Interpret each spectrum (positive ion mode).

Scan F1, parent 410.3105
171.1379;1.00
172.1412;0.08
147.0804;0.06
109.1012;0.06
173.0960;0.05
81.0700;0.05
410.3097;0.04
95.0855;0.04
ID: Best ion formula, uncertain: C20H44NO7+. This scan alone may not settle the call. (p = 0.67). Elutes at 5.1 min.
Peaks:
- 81.0700 = C6H9+
- 95.0855 = C7H11+
- 109.1012 = C8H13+
- 147.0804 = C10H11O+
- 171.1379 = C10H19O2+
- 173.0960 = C12H13O+
- 410.3097 = C20H44NO7+ precursor

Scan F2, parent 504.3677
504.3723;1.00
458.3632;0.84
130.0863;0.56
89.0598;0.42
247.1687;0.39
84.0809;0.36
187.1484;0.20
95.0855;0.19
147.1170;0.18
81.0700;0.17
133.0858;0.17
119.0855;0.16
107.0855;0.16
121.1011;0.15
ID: Losses from the precursor: CH2O2 to 458.3632. Fragments with one fitting formula: 147.1170 C11H15+, 121.1011 C9H13+, 119.0855 C9H11+, 107.0855 C8H11+, 95.0855 C7H11+, 89.0598 C4H9O2+, 84.0809 C5H10N+, 81.0700 C6H9+. Often a marker: 89.0598 (polyethylene glycol unit), 84.0809 (lysine or pipecolate immonium); isomers are possible. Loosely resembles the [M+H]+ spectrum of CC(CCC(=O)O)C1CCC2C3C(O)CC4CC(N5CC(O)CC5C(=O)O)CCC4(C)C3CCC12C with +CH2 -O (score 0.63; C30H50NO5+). Elutes at 5.3 min.

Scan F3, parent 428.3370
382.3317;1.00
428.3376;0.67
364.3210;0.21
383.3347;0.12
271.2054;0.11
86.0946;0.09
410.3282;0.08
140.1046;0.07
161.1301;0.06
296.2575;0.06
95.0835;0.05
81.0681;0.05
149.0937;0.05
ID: Best ion formula, uncertain: C24H46NO5+. This scan alone may not settle the call. (p = 0.64). Elutes at 5.4 min.
Peaks:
- 296.2575 = C18H34NO2+
- 364.3210 = C23H42NO2+ (loss of CH2O2 + H2O)
- 382.3317 = C23H44NO3+ (loss of CH2O2)
- 410.3282 = C24H44NO4+ (loss of H2O)
- 428.3376 = C24H46NO5+ precursor

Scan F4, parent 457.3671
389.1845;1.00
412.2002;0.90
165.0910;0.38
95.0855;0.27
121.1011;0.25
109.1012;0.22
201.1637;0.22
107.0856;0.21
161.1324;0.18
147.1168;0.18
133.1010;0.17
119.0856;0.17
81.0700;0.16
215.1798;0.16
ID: Fragments with one fitting formula: 161.1324 C12H17+, 147.1168 C11H15+, 121.1011 C9H13+, 119.0856 C9H11+, 109.1012 C8H13+, 107.0856 C8H11+, 95.0855 C7H11+, 81.0700 C6H9+. Elutes at 5.5 min.

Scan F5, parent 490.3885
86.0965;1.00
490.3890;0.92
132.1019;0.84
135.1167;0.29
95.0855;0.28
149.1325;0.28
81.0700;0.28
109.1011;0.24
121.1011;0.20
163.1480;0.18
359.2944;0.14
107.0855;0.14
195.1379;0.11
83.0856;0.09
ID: [M+H]+ of C30H51NO4; a weak lead is leucinolithocholic acid, CC(C)CC(NC(=O)CCC(C)C1CCC2C3CCC4CC(O)CCC4(C)C3CCC12C)C(=O)O or something close to it. Likely class: Steroids and steroid derivatives. (p = 0.50). Elutes at 5.5 min.
Peaks:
- 81.0700 = C6H9+
- 83.0856 = C6H11+
- 86.0965 = C5H12N+
- 95.0855 = C7H11+
- 107.0855 = C8H11+
- 109.1011 = C8H13+
- 121.1011 = C9H13+
- 132.1019 = C6H14NO2+
- 135.1167 = C10H15+
- 149.1325 = C11H17+
- 163.1480 = C12H19+
- 195.1379 = C12H19O2+
- 359.2944 = C24H39O2+
- 490.3890 = C30H52NO4+ precursor

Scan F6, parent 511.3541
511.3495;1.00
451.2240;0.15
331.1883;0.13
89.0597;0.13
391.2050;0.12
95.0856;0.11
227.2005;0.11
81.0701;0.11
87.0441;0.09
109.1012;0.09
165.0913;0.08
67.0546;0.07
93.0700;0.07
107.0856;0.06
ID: Fragments with one fitting formula: 109.1012 C8H13+, 107.0856 C8H11+, 95.0856 C7H11+, 93.0700 C7H9+, 89.0597 C4H9O2+, 87.0441 C4H7O2+, 81.0701 C6H9+, 67.0546 C5H7+. Often a marker: 89.0597 (polyethylene glycol unit); isomers are possible. Elutes at 5.6 min.

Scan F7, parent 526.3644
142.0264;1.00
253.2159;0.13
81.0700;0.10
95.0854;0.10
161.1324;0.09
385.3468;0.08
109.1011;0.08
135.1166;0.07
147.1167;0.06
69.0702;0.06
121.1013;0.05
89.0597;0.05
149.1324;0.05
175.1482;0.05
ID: Fragments with one fitting formula: 161.1324 C12H17+, 147.1167 C11H15+, 135.1166 C10H15+, 121.1013 C9H13+, 109.1011 C8H13+, 95.0854 C7H11+, 89.0597 C4H9O2+, 81.0700 C6H9+, 69.0702 C5H9+. Candidate ion formulas, none certain: C29H53NO5P+, score 0.24. Elutes at 5.6 min.

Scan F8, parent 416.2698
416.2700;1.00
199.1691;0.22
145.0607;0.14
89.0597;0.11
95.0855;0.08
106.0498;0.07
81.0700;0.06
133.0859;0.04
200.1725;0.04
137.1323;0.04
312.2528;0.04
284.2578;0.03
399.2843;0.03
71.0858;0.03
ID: Fragments with one fitting formula: 145.0607 C5H9N2O3+, 137.1323 C10H17+, 106.0498 C3H8NO3+, 95.0855 C7H11+, 89.0597 C4H9O2+, 81.0700 C6H9+, 71.0858 C5H11+. Often a marker: 89.0597 (polyethylene glycol unit); isomers are possible. Elutes at 5.9 min.

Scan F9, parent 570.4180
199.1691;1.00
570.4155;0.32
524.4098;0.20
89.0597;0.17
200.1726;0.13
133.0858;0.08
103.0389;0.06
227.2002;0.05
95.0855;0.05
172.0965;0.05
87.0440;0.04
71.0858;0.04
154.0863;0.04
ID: Best ion formula, uncertain: C28H60NO10+. The call may need more than this one scan. (p = 0.60). Elutes at 5.9 min.
Ranked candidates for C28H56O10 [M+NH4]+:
- CCCCCCCCCCCC(=O)OCCOCCOCCOCCOCCOCCOCCOCCO 0.30
- other 0.70
Peaks:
- 71.0858 = C5H11+
- 87.0440 = C4H7O2+
- 89.0597 = C4H9O2+
- 95.0855 = C7H11+
- 103.0389 = C4H7O3+
- 154.0863 = C8H12NO2+
- 172.0965 = C8H14NO3+
- 199.1691 = C12H23O2+
- 227.2002 = C14H27O2+
- 570.4155 = C28H60NO10+ precursor

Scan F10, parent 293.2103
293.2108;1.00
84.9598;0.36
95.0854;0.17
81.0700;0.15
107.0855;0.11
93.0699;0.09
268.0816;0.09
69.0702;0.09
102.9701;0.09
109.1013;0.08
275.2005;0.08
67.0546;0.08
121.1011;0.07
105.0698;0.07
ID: Composition C18H29O3+; not identified further. Likely class: Fatty Acyls. (p = 1.00). Elutes at 6.0 min.
Peaks:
- 67.0546 = C5H7+
- 69.0702 = C5H9+
- 81.0700 = C6H9+
- 93.0699 = C7H9+
- 95.0854 = C7H11+
- 105.0698 = C8H9+
- 107.0855 = C8H11+
- 109.1013 = C8H13+
- 121.1011 = C9H13+
- 275.2005 = C18H27O2+ (loss of H2O)
- 293.2108 = C18H29O3+ precursor

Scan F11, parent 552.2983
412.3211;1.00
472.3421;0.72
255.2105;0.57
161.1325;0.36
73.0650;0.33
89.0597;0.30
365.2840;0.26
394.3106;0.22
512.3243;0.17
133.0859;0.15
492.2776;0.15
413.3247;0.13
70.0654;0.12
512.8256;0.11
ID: Likely formula C29H45NO7S ([M+H]+, ion C29H46NO7S+). (p = 0.71). Elutes at 6.1 min.
Peaks:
- 70.0654 = C4H8N+
- 73.0650 = C4H9O+
- 161.1325 = C12H17+
- 255.2105 = C19H27+
- 365.2840 = C26H37O+
- 394.3106 = C27H40NO+
- 412.3211 = C27H42NO2+
- 472.3421 = C29H46NO4+ (loss of SO3)
- 492.2776 = C27H42NO5S+ (loss of C2H4O2)

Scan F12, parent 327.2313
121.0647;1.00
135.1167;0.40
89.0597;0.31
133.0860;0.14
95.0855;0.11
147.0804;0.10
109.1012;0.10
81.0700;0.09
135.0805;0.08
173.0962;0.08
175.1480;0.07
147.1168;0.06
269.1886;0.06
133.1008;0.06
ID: Likely formula C22H30O2 ([M+H]+, ion C22H31O2+). Likely class: Steroids and steroid derivatives. (p = 0.78). Elutes at 6.2 min.
Ranked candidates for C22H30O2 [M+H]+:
- CC(C=O)C1CCC2C3CCC4=CC(=O)C=CC4(C)C3CCC12C 0.26
- C=CCOC1CCC2C3CCc4cc(OC)ccc4C3CCC12C 0.03
- other 0.71
Peaks:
- 81.0700 = C6H9+
- 95.0855 = C7H11+
- 109.1012 = C8H13+
- 121.0647 = C8H9O+
- 135.0805 = C9H11O+
- 135.1167 = C10H15+
- 147.0804 = C10H11O+
- 147.1168 = C11H15+
- 173.0962 = C12H13O+
- 175.1480 = C13H19+
- 269.1886 = C19H25O+ (loss of C3H6O)

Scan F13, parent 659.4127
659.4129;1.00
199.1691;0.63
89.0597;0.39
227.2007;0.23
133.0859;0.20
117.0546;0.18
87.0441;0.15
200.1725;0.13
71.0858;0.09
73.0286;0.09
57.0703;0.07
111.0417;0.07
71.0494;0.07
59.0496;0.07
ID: Fragments with one fitting formula: 117.0546 C5H9O3+, 89.0597 C4H9O2+, 87.0441 C4H7O2+, 73.0286 C3H5O2+, 71.0858 C5H11+, 71.0494 C4H7O+, 59.0496 C3H7O+, 57.0703 C4H9+. Often a marker: 89.0597 (polyethylene glycol unit); isomers are possible. Elutes at 6.4 min.

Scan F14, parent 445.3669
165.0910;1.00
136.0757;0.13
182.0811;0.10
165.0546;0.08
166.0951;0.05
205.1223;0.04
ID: Likely formula C29H48O3 ([M+H]+, ion C29H49O3+). Likely class: Prenol lipids. (p = 0.84). Elutes at 7.0 min.
Peaks:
- 165.0546 = C9H9O3+
- 165.0910 = C10H13O2+
- 205.1223 = C13H17O2+

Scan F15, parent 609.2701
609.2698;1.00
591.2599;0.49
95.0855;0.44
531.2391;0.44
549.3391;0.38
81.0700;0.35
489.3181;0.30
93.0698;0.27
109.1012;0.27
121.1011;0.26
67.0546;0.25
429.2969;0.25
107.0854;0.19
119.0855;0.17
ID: Losses from the precursor: H2O to 591.2599. Candidate ion formulas, none certain: C29H46NaO10S+, score 0.70. If right, neutral C29H46O10S, [M+Na]+. Under C29H46NaO10S+: main product ions: 591.2599 C29H44NaO9S+, 489.3181 C27H46NaO6+, 429.2969 C25H42NaO4+, 121.1011 C9H13+, 119.0855 C9H11+, 109.1012 C8H13+, 107.0854 C8H11+, 95.0855 C7H11+, 93.0698 C7H9+, 81.0700 C6H9+, 67.0546 C5H7+. Elutes at 7.8 min.

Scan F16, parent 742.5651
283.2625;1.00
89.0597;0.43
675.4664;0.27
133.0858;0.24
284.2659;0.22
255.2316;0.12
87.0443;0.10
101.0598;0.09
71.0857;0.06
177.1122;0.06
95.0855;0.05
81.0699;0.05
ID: Fragments with one fitting formula: 101.0598 C5H9O2+, 95.0855 C7H11+, 89.0597 C4H9O2+, 87.0443 C4H7O2+, 71.0857 C5H11+. Often a marker: 89.0597 (polyethylene glycol unit); isomers are possible. Candidate ion formulas, none certain: C38H80NO12+, score 0.11. Elutes at 7.9 min.

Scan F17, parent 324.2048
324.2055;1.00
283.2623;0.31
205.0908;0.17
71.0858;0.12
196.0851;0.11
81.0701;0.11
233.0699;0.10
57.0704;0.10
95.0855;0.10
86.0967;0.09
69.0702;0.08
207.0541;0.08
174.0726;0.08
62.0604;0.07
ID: Fragments with one fitting formula: 95.0855 C7H11+, 86.0967 C5H12N+, 81.0701 C6H9+, 71.0858 C5H11+, 69.0702 C5H9+, 62.0604 C2H8NO+, 57.0704 C4H9+. Often a marker: 86.0967 (leucine or isoleucine immonium); isomers are possible. Elutes at 8.0 min.

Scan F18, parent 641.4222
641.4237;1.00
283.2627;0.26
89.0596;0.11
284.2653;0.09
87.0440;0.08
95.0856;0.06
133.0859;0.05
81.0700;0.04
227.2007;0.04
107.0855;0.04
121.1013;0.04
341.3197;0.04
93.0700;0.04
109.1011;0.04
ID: Fragments with one fitting formula: 121.1013 C9H13+, 109.1011 C8H13+, 107.0855 C8H11+, 95.0856 C7H11+, 93.0700 C7H9+, 89.0596 C4H9O2+, 87.0440 C4H7O2+, 81.0700 C6H9+. Often a marker: 89.0596 (polyethylene glycol unit); isomers are possible. Elutes at 8.0 min.

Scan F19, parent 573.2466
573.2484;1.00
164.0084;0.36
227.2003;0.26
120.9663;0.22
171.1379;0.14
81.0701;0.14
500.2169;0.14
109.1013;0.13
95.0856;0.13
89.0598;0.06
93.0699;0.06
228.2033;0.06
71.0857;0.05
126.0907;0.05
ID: Fragments with one fitting formula: 109.1013 C8H13+, 95.0856 C7H11+, 93.0699 C7H9+, 89.0598 C4H9O2+, 81.0701 C6H9+, 71.0857 C5H11+. Often a marker: 89.0598 (polyethylene glycol unit); isomers are possible. Elutes at 8.2 min.

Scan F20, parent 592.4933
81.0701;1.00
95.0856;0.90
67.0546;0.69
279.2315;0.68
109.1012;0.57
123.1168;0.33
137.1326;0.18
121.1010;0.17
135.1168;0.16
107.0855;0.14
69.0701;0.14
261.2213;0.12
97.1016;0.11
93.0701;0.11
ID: Likely formula C36H62O5 ([M+NH4]+, ion C36H66NO5+). (p = 0.89). Elutes at 9.2 min.
Peaks:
- 67.0546 = C5H7+
- 69.0701 = C5H9+
- 81.0701 = C6H9+
- 93.0701 = C7H9+
- 95.0856 = C7H11+
- 97.1016 = C7H13+
- 107.0855 = C8H11+
- 109.1012 = C8H13+
- 121.1010 = C9H13+
- 123.1168 = C9H15+
- 135.1168 = C10H15+
- 137.1326 = C10H17+
- 261.2213 = C18H29O+
- 279.2315 = C18H31O2+

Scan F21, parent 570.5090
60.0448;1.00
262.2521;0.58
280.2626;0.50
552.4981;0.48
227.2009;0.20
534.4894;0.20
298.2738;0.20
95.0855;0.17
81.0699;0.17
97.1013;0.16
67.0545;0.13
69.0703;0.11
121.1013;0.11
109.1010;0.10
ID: Likely formula C34H67NO5 ([M+H]+, ion C34H68NO5+). (p = 0.98). Elutes at 9.3 min.
Peaks:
- 60.0448 = C2H6NO+
- 67.0545 = C5H7+
- 69.0703 = C5H9+
- 81.0699 = C6H9+
- 95.0855 = C7H11+
- 97.1013 = C7H13+
- 109.1010 = C8H13+
- 121.1013 = C9H13+
- 227.2009 = C14H27O2+
- 262.2521 = C18H32N+
- 280.2626 = C18H34NO+
- 298.2738 = C18H36NO2+
- 534.4894 = C34H64NO3+ (loss of 2 H2O)
- 552.4981 = C34H66NO4+ (loss of H2O)

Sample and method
Species: Homo sapiens
MS platform: Q Exactive
Study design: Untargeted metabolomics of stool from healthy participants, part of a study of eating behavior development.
Clinical group: healthy
Extract: ethanol-water (9:1)
Method: C18 RP-UHPLC, Q Exactive, positive mode
Material: stool
Study: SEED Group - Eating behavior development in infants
